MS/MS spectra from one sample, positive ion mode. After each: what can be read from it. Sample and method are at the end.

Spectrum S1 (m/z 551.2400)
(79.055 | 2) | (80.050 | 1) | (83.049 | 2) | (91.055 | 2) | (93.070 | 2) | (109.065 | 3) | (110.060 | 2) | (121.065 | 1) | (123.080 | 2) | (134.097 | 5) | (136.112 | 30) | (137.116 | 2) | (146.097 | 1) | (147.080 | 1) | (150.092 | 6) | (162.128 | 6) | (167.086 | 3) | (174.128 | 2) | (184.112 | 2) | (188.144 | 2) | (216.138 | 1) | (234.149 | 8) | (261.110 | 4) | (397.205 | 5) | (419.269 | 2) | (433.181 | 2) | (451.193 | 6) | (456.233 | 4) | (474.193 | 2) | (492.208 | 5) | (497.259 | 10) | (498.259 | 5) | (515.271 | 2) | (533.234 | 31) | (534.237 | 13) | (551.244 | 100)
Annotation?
Fragments with one fitting formula: 162.128 C11H16N+, 136.112 C9H14N+, 134.097 C9H12N+, 93.070 C7H9+, 91.055 C7H7+, 79.055 C6H7+. Elutes at 451 s.

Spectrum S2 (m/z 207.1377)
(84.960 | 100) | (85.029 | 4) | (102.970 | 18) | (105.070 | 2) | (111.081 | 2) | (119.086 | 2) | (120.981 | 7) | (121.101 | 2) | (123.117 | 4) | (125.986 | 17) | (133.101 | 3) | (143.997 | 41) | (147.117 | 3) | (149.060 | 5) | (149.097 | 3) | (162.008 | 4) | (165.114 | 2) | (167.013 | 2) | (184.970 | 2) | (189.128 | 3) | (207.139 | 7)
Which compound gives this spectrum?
Tentative composition C13H19O2+. A better scan would help confirm this. Some main peaks are unassigned, so the spectrum may be mixed. Elutes at 453 s.

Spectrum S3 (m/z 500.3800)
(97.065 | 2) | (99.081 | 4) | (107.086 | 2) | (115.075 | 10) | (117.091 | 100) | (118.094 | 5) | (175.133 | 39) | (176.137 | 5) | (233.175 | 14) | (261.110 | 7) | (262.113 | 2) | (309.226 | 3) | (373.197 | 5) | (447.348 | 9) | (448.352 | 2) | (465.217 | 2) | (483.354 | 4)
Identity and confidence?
[M+NH4]+ of C24H50O9, probably PPG (8), CC(O)COC(C)COC(C)COC(C)COC(C)COC(C)COC(C)COC(C)CO. Likely class: Organooxygen compounds. Elutes at 455 s.
Possible structures for C24H50O9 [M+NH4]+ (probability): 75% PPG (8), CC(O)COC(C)COC(C)COC(C)COC(C)COC(C)COC(C)COC(C)CO; 5% OCCCOCCCOCCCOCCCOCCCOCCCOCCCOCCCO; 4% CC(O)COC(C)COC(C)COC(C)COCC(C)OCC(C)OCC(C)OCC(C)O; 16% not listed
Peak assignments: 483.354 = C24H51O9+ (NH3 lost); 233.175 = C12H25O4+; 175.133 = C9H19O3+; 117.091 = C6H13O2+; 115.075 = C6H11O2+; 99.081 = C6H11O+

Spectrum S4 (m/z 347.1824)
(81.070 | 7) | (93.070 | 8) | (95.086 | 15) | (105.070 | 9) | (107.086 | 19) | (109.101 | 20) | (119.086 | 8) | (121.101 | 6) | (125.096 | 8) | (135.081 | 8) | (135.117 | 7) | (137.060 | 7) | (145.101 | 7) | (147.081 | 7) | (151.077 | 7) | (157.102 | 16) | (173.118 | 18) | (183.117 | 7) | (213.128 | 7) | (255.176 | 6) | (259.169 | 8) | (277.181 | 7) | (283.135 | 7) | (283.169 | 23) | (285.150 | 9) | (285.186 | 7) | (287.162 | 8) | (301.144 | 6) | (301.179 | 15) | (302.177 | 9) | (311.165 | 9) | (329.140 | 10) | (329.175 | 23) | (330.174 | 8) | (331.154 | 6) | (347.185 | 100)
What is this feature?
Tentative composition C20H27O5+. A better scan would help confirm this. Elutes at 455 s.
Peak assignments: 347.185 = C20H27O5+ (precursor); 331.154 = C19H23O5+ (CH4 lost); 329.175 = C20H25O4+ (H2O lost); 311.165 = C20H23O3+ (2 H2O lost); 301.179 = C19H25O3+ (CH2O2 lost); 301.144 = C18H21O4+ (C2H6O lost); 287.162 = C18H23O3+ (C2H4O2 lost); 285.186 = C19H25O2+ (CH2O3 lost); 285.150 = C18H21O3+ (C2H6O2 lost); 283.169 = C19H23O2+ (CH2O2 + H2O lost); 283.135 = C18H19O3+ (C2H8O2 lost); 277.181 = C17H25O3+ (C3H2O2 lost); 259.169 = C17H23O2+ (C3H4O3 lost); 255.176 = C18H23O+ (C2H4O4 lost); 213.128 = C15H17O+; 183.117 = C14H15+; 173.118 = C9H17O3+; 157.102 = C12H13+; 151.077 = C9H11O2+; 147.081 = C10H11O+; 145.101 = C11H13+; 137.060 = C8H9O2+; 135.117 = C10H15+; 135.081 = C9H11O+; 125.096 = C8H13O+; 121.101 = C9H13+; 119.086 = C9H11+; 109.101 = C8H13+; 107.086 = C8H11+; 105.070 = C8H9+; 95.086 = C7H11+; 93.070 = C7H9+; 81.070 = C6H9+

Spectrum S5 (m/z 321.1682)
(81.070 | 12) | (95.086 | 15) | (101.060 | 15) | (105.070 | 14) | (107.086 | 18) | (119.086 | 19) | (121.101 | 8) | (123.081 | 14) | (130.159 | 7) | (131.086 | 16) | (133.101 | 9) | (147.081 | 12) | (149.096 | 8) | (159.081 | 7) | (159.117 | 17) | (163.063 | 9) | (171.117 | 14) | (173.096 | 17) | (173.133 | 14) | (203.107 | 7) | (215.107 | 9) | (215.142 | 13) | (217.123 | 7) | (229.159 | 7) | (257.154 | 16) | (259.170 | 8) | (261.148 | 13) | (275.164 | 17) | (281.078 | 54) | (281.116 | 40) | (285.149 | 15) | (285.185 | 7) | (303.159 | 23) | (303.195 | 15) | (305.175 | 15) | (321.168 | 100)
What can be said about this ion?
Tentative composition C18H25O5+. Elutes at 457 s.
Peak assignments: 321.168 = C18H25O5+ (precursor); 303.159 = C18H23O4+ (H2O lost); 285.149 = C18H21O3+ (2 H2O lost); 275.164 = C17H23O3+ (CH2O2 lost); 261.148 = C16H21O3+ (C2H4O2 lost); 259.170 = C17H23O2+ (CH2O3 lost); 257.154 = C17H21O2+ (CH2O2 + H2O lost); 229.159 = C16H21O+ (C2H4O4 lost); 217.123 = C14H17O2+; 215.142 = C15H19O+; 215.107 = C14H15O2+; 203.107 = C13H15O2+; 173.133 = C13H17+; 173.096 = C12H13O+; 171.117 = C13H15+; 159.117 = C12H15+; 159.081 = C11H11O+; 149.096 = C10H13O+; 147.081 = C10H11O+; 133.101 = C10H13+; 131.086 = C10H11+; 123.081 = C8H11O+; 121.101 = C9H13+; 119.086 = C9H11+; 107.086 = C8H11+; 105.070 = C8H9+; 101.060 = C5H9O2+; 95.086 = C7H11+; 81.070 = C6H9+

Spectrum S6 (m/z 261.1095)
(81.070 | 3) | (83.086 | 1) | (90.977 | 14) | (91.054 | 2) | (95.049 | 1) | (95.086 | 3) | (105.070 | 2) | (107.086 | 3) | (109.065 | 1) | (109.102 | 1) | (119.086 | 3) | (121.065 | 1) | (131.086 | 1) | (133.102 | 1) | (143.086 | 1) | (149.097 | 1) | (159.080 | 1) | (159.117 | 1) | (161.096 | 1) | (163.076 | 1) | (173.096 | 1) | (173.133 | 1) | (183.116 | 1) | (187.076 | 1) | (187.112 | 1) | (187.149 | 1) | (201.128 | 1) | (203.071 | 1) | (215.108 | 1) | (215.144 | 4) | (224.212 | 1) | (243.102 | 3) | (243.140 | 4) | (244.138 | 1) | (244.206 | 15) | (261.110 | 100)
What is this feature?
Tentative composition C13H18NaO4+. Another ion of the same compound would help confirm this. Elutes at 457 s.

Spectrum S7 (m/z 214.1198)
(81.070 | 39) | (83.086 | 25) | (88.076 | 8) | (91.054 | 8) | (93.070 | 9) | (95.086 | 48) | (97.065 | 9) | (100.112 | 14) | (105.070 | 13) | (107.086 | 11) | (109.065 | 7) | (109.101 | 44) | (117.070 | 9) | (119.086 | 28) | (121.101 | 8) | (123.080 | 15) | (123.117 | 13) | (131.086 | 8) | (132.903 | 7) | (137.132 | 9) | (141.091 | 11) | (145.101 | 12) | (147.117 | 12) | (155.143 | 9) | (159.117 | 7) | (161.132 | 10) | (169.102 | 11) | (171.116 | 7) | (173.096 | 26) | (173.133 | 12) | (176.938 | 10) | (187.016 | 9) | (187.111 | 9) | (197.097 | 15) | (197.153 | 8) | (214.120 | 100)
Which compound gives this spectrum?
C12H17NNaO+; most likely C12H17NO as [M+Na]+. No structure assigned. Another ion of the same compound would help confirm this. Elutes at 458 s.
Peak assignments: 214.120 = C12H17NNaO+ (precursor); 173.096 = C12H13O+ (H4NNa lost); 161.132 = C12H17+ (NNaO lost); 159.117 = C12H15+ (H2NNaO lost); 147.117 = C11H15+ (CH2NNaO lost); 145.101 = C11H13+ (CH4NNaO lost); 137.132 = C10H17+ (C2NNaO lost); 131.086 = C10H11+ (C2H6NNaO lost); 123.117 = C9H15+ (C3H2NNaO lost); 123.080 = C8H11O+ (C4H6NNa lost); 121.101 = C9H13+ (C3H4NNaO lost); 119.086 = C9H11+ (C3H6NNaO lost); 117.070 = C9H9+ (C3H8NNaO lost); 109.101 = C8H13+; 109.065 = C7H9O+; 107.086 = C8H11+; 105.070 = C8H9+; 100.112 = C6H14N+; 97.065 = C6H9O+; 95.086 = C7H11+; 93.070 = C7H9+; 91.054 = C7H7+; 88.076 = C4H10NO+; 83.086 = C6H11+; 81.070 = C6H9+

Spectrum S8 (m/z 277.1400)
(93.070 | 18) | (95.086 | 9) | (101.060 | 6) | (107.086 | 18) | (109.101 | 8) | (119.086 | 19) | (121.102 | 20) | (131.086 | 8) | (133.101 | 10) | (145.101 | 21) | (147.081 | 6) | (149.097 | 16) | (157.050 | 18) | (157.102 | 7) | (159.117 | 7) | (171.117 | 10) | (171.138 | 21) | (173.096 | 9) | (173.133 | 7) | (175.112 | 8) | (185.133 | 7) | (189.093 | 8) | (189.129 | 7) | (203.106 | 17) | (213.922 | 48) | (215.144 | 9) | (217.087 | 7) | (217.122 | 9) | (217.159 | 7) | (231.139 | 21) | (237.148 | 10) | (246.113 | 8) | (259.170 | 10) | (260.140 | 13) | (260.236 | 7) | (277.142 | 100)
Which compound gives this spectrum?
Tentative composition C14H22NaO4+. Another ion of the same compound would help confirm this. Elutes at 461 s.
Peak assignments: 277.142 = C14H22NaO4+ (precursor); 260.140 = C14H21NaO3+•; 237.148 = C14H21O3+ (HNaO lost); 217.122 = C14H17O2+ (H5NaO2 lost); 203.106 = C13H15O2+ (CH7NaO2 lost); 189.129 = C13H17O+ (CH5NaO3 lost); 185.133 = C14H17+ (H5NaO4 lost); 175.112 = C12H15O+; 173.133 = C13H17+; 173.096 = C12H13O+; 171.138 = C10H19O2+; 171.117 = C13H15+; 159.117 = C12H15+; 157.102 = C12H13+; 157.050 = C7H9O4+; 149.097 = C10H13O+; 147.081 = C10H11O+; 145.101 = C11H13+; 133.101 = C10H13+; 131.086 = C10H11+; 121.102 = C9H13+; 119.086 = C9H11+; 109.101 = C8H13+; 107.086 = C8H11+; 101.060 = C5H9O2+; 95.086 = C7H11+; 93.070 = C7H9+

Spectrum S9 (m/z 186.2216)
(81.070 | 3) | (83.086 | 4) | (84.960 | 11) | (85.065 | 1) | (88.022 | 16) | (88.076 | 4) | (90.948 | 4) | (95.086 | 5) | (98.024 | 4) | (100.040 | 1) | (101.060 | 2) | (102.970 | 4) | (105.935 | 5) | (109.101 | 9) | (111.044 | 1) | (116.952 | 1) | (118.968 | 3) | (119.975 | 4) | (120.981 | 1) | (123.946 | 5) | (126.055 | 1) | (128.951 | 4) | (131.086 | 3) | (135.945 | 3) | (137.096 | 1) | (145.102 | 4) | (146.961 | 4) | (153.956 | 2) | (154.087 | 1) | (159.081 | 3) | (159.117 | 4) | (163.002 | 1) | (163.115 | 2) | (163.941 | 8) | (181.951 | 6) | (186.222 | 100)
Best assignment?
Tentative composition C12H28N+. The call may need more than this one scan. Elutes at 463 s.

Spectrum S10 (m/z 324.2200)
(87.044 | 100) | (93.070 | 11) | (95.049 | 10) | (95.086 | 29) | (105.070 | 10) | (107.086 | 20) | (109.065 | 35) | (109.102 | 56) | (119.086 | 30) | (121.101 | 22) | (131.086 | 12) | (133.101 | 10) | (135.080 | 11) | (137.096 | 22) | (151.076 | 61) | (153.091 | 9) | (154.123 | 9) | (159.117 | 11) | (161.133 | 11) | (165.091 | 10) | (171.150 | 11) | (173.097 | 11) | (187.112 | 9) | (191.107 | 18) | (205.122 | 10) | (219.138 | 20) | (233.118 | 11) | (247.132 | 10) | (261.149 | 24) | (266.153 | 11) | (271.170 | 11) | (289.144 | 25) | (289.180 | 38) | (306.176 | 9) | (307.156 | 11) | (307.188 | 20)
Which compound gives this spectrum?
Tentative formulas, best first: C15H34NO4S+, score 0.10. Fragments with one fitting formula: 161.133 C12H17+, 159.117 C12H15+, 133.101 C10H13+, 131.086 C10H11+, 121.101 C9H13+, 119.086 C9H11+, 109.102 C8H13+, 107.086 C8H11+, 105.070 C8H9+, 95.086 C7H11+, 93.070 C7H9+, 87.044 C4H7O2+. Elutes at 463 s.

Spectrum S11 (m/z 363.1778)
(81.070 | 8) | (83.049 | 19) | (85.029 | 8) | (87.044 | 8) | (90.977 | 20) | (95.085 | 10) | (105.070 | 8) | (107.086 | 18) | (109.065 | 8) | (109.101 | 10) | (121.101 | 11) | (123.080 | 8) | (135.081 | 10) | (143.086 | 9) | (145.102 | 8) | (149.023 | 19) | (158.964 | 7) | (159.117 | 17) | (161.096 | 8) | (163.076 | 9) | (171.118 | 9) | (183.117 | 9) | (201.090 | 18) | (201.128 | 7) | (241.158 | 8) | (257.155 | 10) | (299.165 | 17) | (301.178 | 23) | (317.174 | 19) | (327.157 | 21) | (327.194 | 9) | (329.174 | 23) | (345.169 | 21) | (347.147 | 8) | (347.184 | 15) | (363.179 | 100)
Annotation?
Tentative composition C20H27O6+. Elutes at 464 s.
Peak assignments: 363.179 = C20H27O6+ (precursor); 347.147 = C19H23O6+ (CH4 lost); 345.169 = C20H25O5+ (H2O lost); 327.157 = C20H23O4+ (2 H2O lost); 317.174 = C19H25O4+ (CH2O2 lost); 299.165 = C19H23O3+ (CH2O2 + H2O lost); 257.155 = C17H21O2+; 241.158 = C17H21O+; 201.128 = C14H17O+; 201.090 = C13H13O2+; 183.117 = C14H15+; 171.118 = C13H15+; 163.076 = C10H11O2+; 161.096 = C11H13O+; 159.117 = C12H15+; 149.023 = C8H5O3+; 145.102 = C11H13+; 143.086 = C11H11+; 135.081 = C9H11O+; 123.080 = C8H11O+; 121.101 = C9H13+; 109.101 = C8H13+; 109.065 = C7H9O+; 107.086 = C8H11+; 105.070 = C8H9+; 95.085 = C7H11+; 87.044 = C4H7O2+; 85.029 = C4H5O2+; 83.049 = C5H7O+; 81.070 = C6H9+

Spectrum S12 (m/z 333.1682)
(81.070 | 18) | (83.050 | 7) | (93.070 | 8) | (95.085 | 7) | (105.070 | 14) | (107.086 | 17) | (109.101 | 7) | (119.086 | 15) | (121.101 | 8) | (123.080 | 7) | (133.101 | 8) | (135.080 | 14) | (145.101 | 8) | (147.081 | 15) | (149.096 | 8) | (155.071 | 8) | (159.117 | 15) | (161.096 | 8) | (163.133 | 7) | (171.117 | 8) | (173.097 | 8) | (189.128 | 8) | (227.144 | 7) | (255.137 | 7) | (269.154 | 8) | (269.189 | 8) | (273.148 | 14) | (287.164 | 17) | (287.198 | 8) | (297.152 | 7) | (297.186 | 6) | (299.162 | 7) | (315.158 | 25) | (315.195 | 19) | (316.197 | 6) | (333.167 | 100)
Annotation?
Tentative composition C19H25O5+. Elutes at 465 s.
Peak assignments: 333.167 = C19H25O5+ (precursor); 315.158 = C19H23O4+ (H2O lost); 287.164 = C18H23O3+ (CH2O2 lost); 273.148 = C17H21O3+ (C2H4O2 lost); 269.154 = C18H21O2+ (CH2O2 + H2O lost); 255.137 = C17H19O2+ (C2H6O3 lost); 227.144 = C16H19O+; 189.128 = C13H17O+; 173.097 = C12H13O+; 171.117 = C13H15+; 163.133 = C8H19O3+; 161.096 = C11H13O+; 159.117 = C12H15+; 155.071 = C8H11O3+; 149.096 = C10H13O+; 147.081 = C10H11O+; 145.101 = C11H13+; 135.080 = C9H11O+; 133.101 = C10H13+; 123.080 = C8H11O+; 121.101 = C9H13+; 119.086 = C9H11+; 109.101 = C8H13+; 107.086 = C8H11+; 105.070 = C8H9+; 95.085 = C7H11+; 93.070 = C7H9+; 83.050 = C5H7O+; 81.070 = C6H9+

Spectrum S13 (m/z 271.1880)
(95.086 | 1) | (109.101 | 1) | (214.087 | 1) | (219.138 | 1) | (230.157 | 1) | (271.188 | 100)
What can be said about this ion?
The ion is C13H28NaO4+. Another ion of the same compound would help confirm this. Elutes at 466 s.

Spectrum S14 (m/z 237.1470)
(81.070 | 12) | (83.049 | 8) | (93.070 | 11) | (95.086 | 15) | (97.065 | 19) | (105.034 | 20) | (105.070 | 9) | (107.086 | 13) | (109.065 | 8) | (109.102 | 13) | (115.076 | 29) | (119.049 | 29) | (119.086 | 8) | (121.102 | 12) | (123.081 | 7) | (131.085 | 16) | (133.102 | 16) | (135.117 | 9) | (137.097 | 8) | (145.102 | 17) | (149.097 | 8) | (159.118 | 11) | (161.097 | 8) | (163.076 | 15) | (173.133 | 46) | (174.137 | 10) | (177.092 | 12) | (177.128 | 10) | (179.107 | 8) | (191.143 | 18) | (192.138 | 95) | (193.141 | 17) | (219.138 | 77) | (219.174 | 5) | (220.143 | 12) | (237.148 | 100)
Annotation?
C14H21O3+; most likely C14H20O3 as [M+H]+. No structure assigned. A better scan would help confirm this. Elutes at 470 s.
Peak assignments: 237.148 = C14H21O3+ (precursor); 219.138 = C14H19O2+ (H2O lost); 191.143 = C13H19O+ (CH2O2 lost); 179.107 = C11H15O2+ (C3H6O lost); 177.128 = C12H17O+ (C2H4O2 lost); 177.092 = C11H13O2+ (C3H8O lost); 173.133 = C13H17+ (CH2O2 + H2O lost); 163.076 = C10H11O2+ (C4H10O lost); 161.097 = C11H13O+ (C3H8O2 lost); 159.118 = C12H15+ (C2H6O3 lost); 149.097 = C10H13O+ (C4H8O2 lost); 145.102 = C11H13+ (C3H8O3 lost); 137.097 = C9H13O+; 135.117 = C10H15+; 133.102 = C10H13+; 131.085 = C10H11+; 123.081 = C8H11O+; 121.102 = C9H13+; 119.086 = C9H11+; 119.049 = C8H7O+; 115.076 = C6H11O2+; 109.102 = C8H13+; 109.065 = C7H9O+; 107.086 = C8H11+; 105.070 = C8H9+; 105.034 = C7H5O+; 97.065 = C6H9O+; 95.086 = C7H11+; 93.070 = C7H9+; 83.049 = C5H7O+; 81.070 = C6H9+

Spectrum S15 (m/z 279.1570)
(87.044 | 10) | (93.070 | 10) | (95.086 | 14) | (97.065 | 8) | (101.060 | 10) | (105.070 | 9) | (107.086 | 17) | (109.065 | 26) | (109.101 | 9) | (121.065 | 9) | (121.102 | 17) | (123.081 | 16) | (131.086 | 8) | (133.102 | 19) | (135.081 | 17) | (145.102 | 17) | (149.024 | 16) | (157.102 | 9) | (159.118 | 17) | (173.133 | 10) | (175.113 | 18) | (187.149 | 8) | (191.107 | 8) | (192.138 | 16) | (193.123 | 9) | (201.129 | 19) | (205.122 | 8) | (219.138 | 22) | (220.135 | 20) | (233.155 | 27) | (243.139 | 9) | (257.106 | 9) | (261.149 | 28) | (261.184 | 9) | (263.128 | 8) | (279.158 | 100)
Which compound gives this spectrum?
Tentative composition C14H24NaO4+. Elutes at 473 s.
Peak assignments: 279.158 = C14H24NaO4+ (precursor); 219.138 = C14H19O2+ (H5NaO2 lost); 205.122 = C13H17O2+ (CH7NaO2 lost); 201.129 = C14H17O+ (H7NaO3 lost); 193.123 = C12H17O2+ (C2H7NaO2 lost); 191.107 = C12H15O2+ (C2H9NaO2 lost); 187.149 = C14H19+ (H5NaO4 lost); 175.113 = C12H15O+; 173.133 = C13H17+; 159.118 = C12H15+; 157.102 = C12H13+; 145.102 = C11H13+; 135.081 = C9H11O+; 133.102 = C10H13+; 131.086 = C10H11+; 123.081 = C8H11O+; 121.102 = C9H13+; 121.065 = C8H9O+; 109.101 = C8H13+; 109.065 = C7H9O+; 107.086 = C8H11+; 105.070 = C8H9+; 101.060 = C5H9O2+; 97.065 = C6H9O+; 95.086 = C7H11+; 93.070 = C7H9+; 87.044 = C4H7O2+

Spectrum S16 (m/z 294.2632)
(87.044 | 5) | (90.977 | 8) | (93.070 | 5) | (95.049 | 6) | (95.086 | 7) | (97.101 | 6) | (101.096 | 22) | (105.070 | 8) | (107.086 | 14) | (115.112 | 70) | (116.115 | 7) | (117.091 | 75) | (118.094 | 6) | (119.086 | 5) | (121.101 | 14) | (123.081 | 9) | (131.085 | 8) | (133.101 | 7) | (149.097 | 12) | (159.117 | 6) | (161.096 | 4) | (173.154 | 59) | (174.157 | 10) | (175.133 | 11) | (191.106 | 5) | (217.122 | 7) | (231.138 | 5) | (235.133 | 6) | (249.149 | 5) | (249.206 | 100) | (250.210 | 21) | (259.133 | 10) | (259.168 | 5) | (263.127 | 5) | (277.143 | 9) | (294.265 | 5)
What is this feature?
C15H36NO4+; most likely C15H32O4 as [M+NH4]+. No structure assigned. Elutes at 473 s.
Possible structures for C15H32O4 [M+NH4]+ (probability): 10% 1-[2-[2-(2-ethoxypropoxy)propoxy]propoxy]butane, CCCCOCC(C)OCC(C)OCC(C)OCC; 90% not listed
Peak assignments: 294.265 = C15H36NO4+ (precursor); 249.206 = C13H29O4+ (C2H7N lost); 133.101 = C10H13+; 123.081 = C8H11O+; 121.101 = C9H13+; 119.086 = C9H11+; 117.091 = C6H13O2+; 115.112 = C7H15O+; 107.086 = C8H11+; 105.070 = C8H9+; 101.096 = C6H13O+; 97.101 = C7H13+; 95.086 = C7H11+; 95.049 = C6H7O+; 93.070 = C7H9+; 87.044 = C4H7O2+

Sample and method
Source given for the study: environmental samples
MS platform: Q Exactive
Study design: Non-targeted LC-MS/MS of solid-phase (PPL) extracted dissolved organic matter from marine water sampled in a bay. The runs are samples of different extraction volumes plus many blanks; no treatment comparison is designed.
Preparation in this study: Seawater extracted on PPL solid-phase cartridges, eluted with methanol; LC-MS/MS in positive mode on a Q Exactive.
Method: positive mode
Extract: PPL solid-phase extraction
Material: seawater dissolved organic matter
Study: Marine DOM Hawaii K-Bay Survey
